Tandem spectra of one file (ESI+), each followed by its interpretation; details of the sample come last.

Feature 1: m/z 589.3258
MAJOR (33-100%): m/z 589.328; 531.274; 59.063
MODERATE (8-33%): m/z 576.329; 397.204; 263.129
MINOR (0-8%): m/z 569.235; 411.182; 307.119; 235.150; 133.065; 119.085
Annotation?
Ion formula probably C35H45N2O6+. This ion alone may not settle the call. Retention time: 183 s.
Peaks: m/z 589.328 C35H45N2O6+ (precursor); m/z 531.274 C33H39O6+ (loss of C2H6N2); m/z 411.182 C24H27O6+; m/z 263.129 C15H19O4+; m/z 119.085 C9H11+

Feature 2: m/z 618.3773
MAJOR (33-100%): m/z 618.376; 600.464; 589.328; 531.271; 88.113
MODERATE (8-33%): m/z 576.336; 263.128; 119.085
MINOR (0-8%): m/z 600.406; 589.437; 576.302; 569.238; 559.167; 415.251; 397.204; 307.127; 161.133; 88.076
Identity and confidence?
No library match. No formula scored well. Low-mass fragments fit 161.133 C12H17+, 88.076 C4H10NO+. Retention time: 183 s.

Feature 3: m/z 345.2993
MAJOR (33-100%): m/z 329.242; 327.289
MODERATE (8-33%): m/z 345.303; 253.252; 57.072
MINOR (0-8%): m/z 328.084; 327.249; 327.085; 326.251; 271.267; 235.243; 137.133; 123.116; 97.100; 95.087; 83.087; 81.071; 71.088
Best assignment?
A weak lead: MG 17:0, C20H40O4, [M+H]+. Retention time: 189 s.
Peaks: m/z 345.303 C20H41O4+ (precursor); m/z 327.289 C20H39O3+ (loss of H2O); m/z 253.252 C17H33O+ (loss of C3H8O3); m/z 137.133 C10H17+; m/z 123.116 C9H15+

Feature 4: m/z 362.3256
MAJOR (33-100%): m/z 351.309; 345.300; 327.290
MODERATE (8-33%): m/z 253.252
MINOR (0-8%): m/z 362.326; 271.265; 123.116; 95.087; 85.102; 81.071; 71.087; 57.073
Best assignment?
Likely the lipid MG 17:0 (C20H40O4, [M+NH4]+). Retention time: 190 s.
Peaks: m/z 362.326 C20H44NO4+ (precursor); m/z 345.300 C20H41O4+ (loss of NH3); m/z 327.290 C20H39O3+ (loss of H2O + NH3); m/z 253.252 C17H33O+

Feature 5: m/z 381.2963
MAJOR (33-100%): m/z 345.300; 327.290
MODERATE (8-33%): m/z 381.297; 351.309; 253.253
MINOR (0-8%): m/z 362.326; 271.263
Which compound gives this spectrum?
A weak lead: MG 18:0, C21H42O4, [M+Na]+. Retention time: 190 s.
Peaks: m/z 381.297 C21H42NaO4+ (precursor); m/z 345.300 C20H41O4+ (loss of CHNa); m/z 327.290 C20H39O3+ (loss of CH3NaO); m/z 271.263 C17H35O2+; m/z 253.253 C17H33O+

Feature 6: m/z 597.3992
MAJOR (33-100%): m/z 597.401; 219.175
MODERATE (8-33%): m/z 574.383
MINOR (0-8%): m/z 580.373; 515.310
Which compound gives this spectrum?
Ion formula probably C34H53N4O5+. Retention time: 190 s.
Structure candidates for C34H49N3O5 [M+NH4]+, most likely first: Cn1c(=O)n(Cc2cc(C(C)(C)C)c(O)c(C(C)(C)C)c2)c(=O)n(Cc2cc(C(C)(C)C)c(O)c(C(C)(C)C)c2)c1=O, p=50%; something else, p=50%
Peaks: m/z 597.401 C34H53N4O5+ (precursor); m/z 580.373 C34H50N3O5+ (loss of NH3); m/z 219.175 C15H23O+

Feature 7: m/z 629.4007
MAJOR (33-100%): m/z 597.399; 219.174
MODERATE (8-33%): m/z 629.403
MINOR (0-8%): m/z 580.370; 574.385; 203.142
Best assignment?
Likely formula C35H58O8 ([M+Na]+, ion C35H58NaO8+). This ion alone may not settle the call. Retention time: 190 s.
Peaks: m/z 629.403 C35H58NaO8+ (precursor); m/z 219.174 C15H23O+

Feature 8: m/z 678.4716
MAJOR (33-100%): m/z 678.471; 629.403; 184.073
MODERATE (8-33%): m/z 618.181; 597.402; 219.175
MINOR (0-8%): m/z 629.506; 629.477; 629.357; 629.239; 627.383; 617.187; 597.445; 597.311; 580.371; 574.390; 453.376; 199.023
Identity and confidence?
Ion formula probably C35H69NO9P+. Likely class: Glycerophospholipids. Retention time: 191 s.
Peaks: m/z 678.471 C35H69NO9P+ (precursor); m/z 574.390 C30H57NO7P+; m/z 219.175 C15H23O+; m/z 199.023 C8H7O6+; m/z 184.073 C5H15NO4P+

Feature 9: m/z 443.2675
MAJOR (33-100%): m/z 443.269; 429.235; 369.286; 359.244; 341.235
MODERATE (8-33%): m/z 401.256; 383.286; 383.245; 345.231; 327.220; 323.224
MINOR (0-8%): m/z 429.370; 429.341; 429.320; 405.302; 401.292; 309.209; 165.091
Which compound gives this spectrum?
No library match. No formula scored well. Precursor loses C2H2O to 401.256, C2H4O2 to 383.245. Retention time: 192 s.

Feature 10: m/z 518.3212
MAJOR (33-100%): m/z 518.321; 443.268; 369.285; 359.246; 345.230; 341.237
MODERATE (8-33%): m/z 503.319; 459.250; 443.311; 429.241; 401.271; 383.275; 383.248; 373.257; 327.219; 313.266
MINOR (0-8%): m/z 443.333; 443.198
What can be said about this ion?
The ion is C24H50NNaO7P+. This scan alone may not settle the call. Retention time: 192 s.

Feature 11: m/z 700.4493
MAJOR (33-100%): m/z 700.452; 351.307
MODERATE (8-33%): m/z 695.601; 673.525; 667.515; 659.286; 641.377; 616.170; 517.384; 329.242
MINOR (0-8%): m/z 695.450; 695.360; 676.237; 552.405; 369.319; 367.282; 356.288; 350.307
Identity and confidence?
Ion formula probably C35H68NNaO9P+. This scan alone may not settle the call. Retention time: 193 s.
Peaks: m/z 700.452 C35H68NNaO9P+ (precursor); m/z 641.377 C32H59NaO9P+ (loss of C3H9N); m/z 367.282 C20H40NaO4+; m/z 351.307 C26H39+

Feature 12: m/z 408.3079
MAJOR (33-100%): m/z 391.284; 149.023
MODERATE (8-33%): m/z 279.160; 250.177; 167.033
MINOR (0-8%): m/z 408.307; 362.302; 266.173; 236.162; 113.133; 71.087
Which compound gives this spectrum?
Likely formula C24H38O4 ([M+NH4]+, ion C24H42NO4+). Retention time: 199 s.
Structure candidates for C24H38O4 [M+NH4]+, most likely first: Bis(2-ethylhexyl) terephthalate, CCCCC(CC)COC(=O)c1ccc(C(=O)OCC(CC)CCCC)cc1, p=30%; bis(2-ethylhexyl) benzene-1,3-dicarboxylate, CCCCC(CC)COC(=O)c1cccc(C(=O)OCC(CC)CCCC)c1, p=9%; dioctyl benzene-1,4-dicarboxylate, CCCCCCCCOC(=O)c1ccc(C(=O)OCCCCCCCC)cc1, p=6%; bis(6-methylheptyl) benzene-1,3-dicarboxylate, CC(C)CCCCCOC(=O)c1cccc(C(=O)OCCCCCC(C)C)c1, p=4%; dioctyl benzene-1,3-dicarboxylate, CCCCCCCCOC(=O)c1cccc(C(=O)OCCCCCCCC)c1, p=4%; something else, p=47%
Peaks: m/z 408.307 C24H42NO4+ (precursor); m/z 391.284 C24H39O4+ (loss of NH3); m/z 279.160 C16H23O4+; m/z 167.033 C8H7O4+; m/z 149.023 C8H5O3+

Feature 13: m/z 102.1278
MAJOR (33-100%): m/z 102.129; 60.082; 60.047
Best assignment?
Ion formula probably C6H16N+. Retention time: 212 s.

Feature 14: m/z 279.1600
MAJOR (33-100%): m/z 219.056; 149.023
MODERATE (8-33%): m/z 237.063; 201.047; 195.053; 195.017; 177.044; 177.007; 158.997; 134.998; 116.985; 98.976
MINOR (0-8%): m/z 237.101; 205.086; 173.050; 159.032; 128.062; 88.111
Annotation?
The ion is C16H23O4+. Possibly formed in the source. Much of the strong signal is not assigned to this ion. Retention time: 212 s.

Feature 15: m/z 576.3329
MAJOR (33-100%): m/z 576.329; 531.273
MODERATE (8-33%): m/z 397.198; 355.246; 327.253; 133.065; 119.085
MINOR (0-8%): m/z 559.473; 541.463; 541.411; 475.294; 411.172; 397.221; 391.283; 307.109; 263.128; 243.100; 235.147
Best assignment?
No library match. No formula scored well. Precursor loses C2H7N to 531.273. Low-mass fragments fit 119.085 C9H11+. Retention time: 216 s.

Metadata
Organism or sample type: Mus musculus
Time: 10 months
Material: plasma
Treatment: maternal Mediterranean diet plus BPA
Study: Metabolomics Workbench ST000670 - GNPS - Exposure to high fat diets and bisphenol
Keywords: Metabolomics Workbench, ST000670, MS analysis
